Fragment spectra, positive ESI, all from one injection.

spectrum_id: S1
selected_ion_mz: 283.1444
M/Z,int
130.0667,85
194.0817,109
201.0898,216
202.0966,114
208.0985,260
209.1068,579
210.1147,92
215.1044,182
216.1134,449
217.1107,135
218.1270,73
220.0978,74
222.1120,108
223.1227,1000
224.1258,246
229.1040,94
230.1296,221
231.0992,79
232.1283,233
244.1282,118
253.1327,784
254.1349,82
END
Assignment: Ion formula probably C17H19N2O2+. Elutes at 11.2 min.
Peak formulas, by exact mass: 253.1327 C16H17N2O+ loss of CH2O; 223.1227 C15H15N2+ loss of C2H4O2; 215.1044 C14H15O2+ loss of C3H4N2; 209.1068 C14H13N2+ loss of C3H6O2; 201.0898 C13H13O2+ loss of C4H6N2

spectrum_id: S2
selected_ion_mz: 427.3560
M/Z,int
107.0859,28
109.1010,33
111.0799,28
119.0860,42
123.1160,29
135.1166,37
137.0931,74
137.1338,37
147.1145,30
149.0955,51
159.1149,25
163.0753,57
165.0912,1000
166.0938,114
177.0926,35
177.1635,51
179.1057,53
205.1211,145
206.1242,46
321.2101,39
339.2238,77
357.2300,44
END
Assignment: Likely formula C29H46O2 ([M+H]+, ion C29H47O2+). Class: Prenol lipids. Elutes at 10.4 min.
Peak formulas, by exact mass: 205.1211 C13H17O2+; 179.1057 C11H15O2+; 177.1635 C13H21+; 165.0912 C10H13O2+; 163.0753 C10H11O2+; 149.0955 C10H13O+; 119.0860 C9H11+
Chance of each structure for C29H46O2 [M+H]+: CC(C)=CCCC(C)=CCCC(C)CCCC1(C)CCc2c(C)c(O)c(C)c(C)c2O1 (0.30); CC(C)=CCCC(C)=CCCC(C)=CCCC(C)CCc1c(C)c(O)c(C)c(C)c1O (0.08); other (0.62)

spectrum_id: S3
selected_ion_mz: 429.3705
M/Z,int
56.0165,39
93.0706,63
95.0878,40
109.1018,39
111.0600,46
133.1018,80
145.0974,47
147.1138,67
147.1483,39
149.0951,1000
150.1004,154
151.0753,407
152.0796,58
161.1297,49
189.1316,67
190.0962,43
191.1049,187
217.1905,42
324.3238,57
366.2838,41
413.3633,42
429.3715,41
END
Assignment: Ion formula probably C29H49O2+. This scan alone may not settle the call. Elutes at 10.2 min.
Peak formulas, by exact mass: 429.3715 C29H49O2+ precursor; 191.1049 C12H15O2+; 151.0753 C9H11O2+; 149.0951 C10H13O+; 133.1018 C10H13+; 93.0706 C7H9+

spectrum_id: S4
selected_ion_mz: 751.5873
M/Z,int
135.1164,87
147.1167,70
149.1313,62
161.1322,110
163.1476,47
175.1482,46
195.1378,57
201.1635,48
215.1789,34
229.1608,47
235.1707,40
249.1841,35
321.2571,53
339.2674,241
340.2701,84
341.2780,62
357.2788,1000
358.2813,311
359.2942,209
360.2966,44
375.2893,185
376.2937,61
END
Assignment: Tentatively CC(CCC(=O)O)C1CCC2C3CCC4CC(OC(=O)CCC(C)C5CCC6C7CCC8CC(O)CCC8(C)C7CC(O)C56C)CCC4(C)C3CCC12C or a related isomer (C48H78O6, [M+H]+). Class: Steroids and steroid derivatives. Elutes at 10.3 min.
Peak formulas, by exact mass: 375.2893 C24H39O3+; 359.2942 C24H39O2+; 357.2788 C24H37O2+; 339.2674 C24H35O+; 321.2571 C24H33+; 201.1635 C15H21+; 195.1378 C12H19O2+; 175.1482 C13H19+; 163.1476 C12H19+; 161.1322 C12H17+; 149.1313 C11H17+; 147.1167 C11H15+; 135.1164 C10H15+
Chance of each structure for C48H78O6 [M+H]+: CC(CCC(=O)O)C1CCC2C3CCC4CC(OC(=O)CCC(C)C5CCC6C7CC(O)C8CC(O)CCC8(C)C7CCC56C)CCC4(C)C3CCC12C (0.12); CC(CCC(=O)OC1CCC2(C)C(CCC3C2CC(O)C2(C)C(C(C)CCC(=O)O)CCC32)C1)C1CCC2C3CCC4CC(O)CCC4(C)C3CCC12C (0.09); CC(CCC(=O)O)C1CCC2C3CCC4CC(OC(=O)CCC(C)C5CCC6C7CCC8CC(O)CCC8(C)C7CC(O)C56C)CCC4(C)C3CCC12C (0.08); CC(CCC(=O)OC1CCC2(C)C(C1)CC(O)C1C2CCC2(C)C(C(C)CCC(=O)O)CCC12)C1CCC2C3CCC4CC(O)CCC4(C)C3CCC12C (in silico) (0.06); CC(CCC(=O)O)C1CCC2C3CCC4CC(OC(=O)CCC(C)C5CCC6C7C(O)CC8CC(O)CCC8(C)C7CCC56C)CCC4(C)C3CCC12C (0.05); other (0.60)

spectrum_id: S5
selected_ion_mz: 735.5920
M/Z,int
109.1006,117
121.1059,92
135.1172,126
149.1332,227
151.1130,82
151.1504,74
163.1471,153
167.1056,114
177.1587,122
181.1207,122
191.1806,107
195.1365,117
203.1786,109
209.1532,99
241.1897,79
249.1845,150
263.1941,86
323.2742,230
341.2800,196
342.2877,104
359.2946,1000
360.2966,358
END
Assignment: Tentatively CC(CCC(=O)OC1CCC2(C)C(CCC3C2CCC2(C)C(C(C)CCC(=O)O)CCC32)C1)C1CCC2C3CCC4CC(O)CCC4(C)C3CCC12C or a related isomer (C48H78O5, [M+H]+). Elutes at 10.0 min.
Peak formulas, by exact mass: 359.2946 C24H39O2+; 323.2742 C24H35+; 249.1845 C16H25O2+; 209.1532 C13H21O2+; 203.1786 C15H23+; 195.1365 C12H19O2+; 181.1207 C11H17O2+; 167.1056 C10H15O2+; 163.1471 C12H19+; 149.1332 C11H17+; 135.1172 C10H15+; 109.1006 C8H13+
Chance of each structure for C48H78O5 [M+H]+: CC(CCC(=O)OC1CCC2(C)C(CCC3C2CCC2(C)C(C(C)CCC(=O)O)CCC32)C1)C1CCC2C3CCC4CC(O)CCC4(C)C3CCC12C (0.25); CC(CCC(=O)OC(=O)CCC(C)C1CCC2C3CCC4CC(O)CCC4(C)C3CCC12C)C1CCC2C3CCC4CC(O)CCC4(C)C3CCC12C (0.04); other (0.71)

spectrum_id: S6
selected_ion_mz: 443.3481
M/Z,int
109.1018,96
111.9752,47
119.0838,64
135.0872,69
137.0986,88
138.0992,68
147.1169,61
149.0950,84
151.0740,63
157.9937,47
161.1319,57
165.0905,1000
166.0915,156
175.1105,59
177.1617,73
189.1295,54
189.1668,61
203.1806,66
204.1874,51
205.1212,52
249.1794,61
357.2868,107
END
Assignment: Ion formula probably C29H47O3+. This spectrum alone may not be enough to confirm it. Elutes at 11.0 min.
Peak formulas, by exact mass: 205.1212 C13H17O2+; 175.1105 C12H15O+; 165.0905 C10H13O2+; 161.1319 C12H17+; 151.0740 C9H11O2+; 149.0950 C10H13O+; 147.1169 C11H15+; 109.1018 C8H13+

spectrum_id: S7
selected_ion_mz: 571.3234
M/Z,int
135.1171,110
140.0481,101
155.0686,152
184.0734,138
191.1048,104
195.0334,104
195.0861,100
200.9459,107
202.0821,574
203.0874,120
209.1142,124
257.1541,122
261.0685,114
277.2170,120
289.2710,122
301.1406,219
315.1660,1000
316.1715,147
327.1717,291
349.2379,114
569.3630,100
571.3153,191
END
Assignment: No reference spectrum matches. Formula: undetermined. By mass alone: 135.1171 C10H15+. Elutes at 10.1 min.

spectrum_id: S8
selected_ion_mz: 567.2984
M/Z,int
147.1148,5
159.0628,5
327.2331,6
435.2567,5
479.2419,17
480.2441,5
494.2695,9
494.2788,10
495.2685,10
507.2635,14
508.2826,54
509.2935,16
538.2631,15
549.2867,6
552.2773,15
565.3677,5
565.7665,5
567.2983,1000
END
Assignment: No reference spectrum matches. Formula: undetermined. Neutral losses: H2O to 549.2867. Elutes at 10.5 min.

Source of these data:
The study covers: Homo sapiens, Rattus norvegicus
Acquired on: maXis
Preparation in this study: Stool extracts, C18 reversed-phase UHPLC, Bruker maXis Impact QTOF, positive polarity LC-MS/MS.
Material: stool
Method: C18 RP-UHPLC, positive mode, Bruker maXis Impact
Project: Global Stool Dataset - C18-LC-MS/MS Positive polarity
Keywords: Stool
MassIVE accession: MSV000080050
